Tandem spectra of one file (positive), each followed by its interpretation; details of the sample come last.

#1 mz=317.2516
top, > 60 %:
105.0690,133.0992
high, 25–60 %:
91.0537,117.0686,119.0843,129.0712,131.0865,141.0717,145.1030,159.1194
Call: Tentative composition C21H33O2+. This scan alone may not settle the call. RT 447 s.

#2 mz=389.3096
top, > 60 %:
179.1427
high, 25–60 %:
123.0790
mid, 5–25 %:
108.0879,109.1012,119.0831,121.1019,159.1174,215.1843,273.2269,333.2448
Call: Tentative composition C25H41O3+. This scan alone may not settle the call. RT 500 s.
Fragment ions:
  m/z 109.1012 C8H13+
  m/z 121.1019 C9H13+
  m/z 123.0790 C8H11O+
  m/z 159.1174 C12H15+
  m/z 179.1427 C12H19O+
  m/z 333.2448 C21H33O3+ (loss of C4H8)

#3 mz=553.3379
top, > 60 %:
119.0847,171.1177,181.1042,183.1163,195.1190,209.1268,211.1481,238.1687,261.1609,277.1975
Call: Tentative composition C30H49O9+. RT 454 s.
Fragment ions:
  m/z 119.0847 C9H11+
  m/z 171.1177 C13H15+
  m/z 183.1163 C14H15+
  m/z 195.1190 C15H15+
  m/z 211.1481 C16H19+
  m/z 261.1609 C20H21+
  m/z 277.1975 C21H25+

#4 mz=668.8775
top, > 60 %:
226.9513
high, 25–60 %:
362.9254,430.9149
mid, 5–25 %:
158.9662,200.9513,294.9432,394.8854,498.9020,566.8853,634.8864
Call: Reads as inorganic or metal-containing ion. This scan alone may not settle the call. RT 787 s.

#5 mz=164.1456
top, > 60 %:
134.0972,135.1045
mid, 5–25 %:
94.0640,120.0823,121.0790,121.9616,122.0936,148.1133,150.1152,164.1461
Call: Likely formula C11H17N ([M+H]+, ion C11H18N+). This scan alone may not settle the call. RT 795 s.
Fragment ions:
  m/z 94.0640 C6H8N+ (loss of C5H10)
  m/z 120.0823 C8H10N+ (loss of C3H8)
  m/z 134.0972 C9H12N+ (loss of C2H6)
  m/z 148.1133 C10H14N+ (loss of CH4)

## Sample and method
Sample origin: Acropora yongei
MS platform: maXis
Sample metadata: method: C18 UPLC, positive ESI, maXis Q-TOF; extract: 70% methanol; material: coral tissue extract
Study: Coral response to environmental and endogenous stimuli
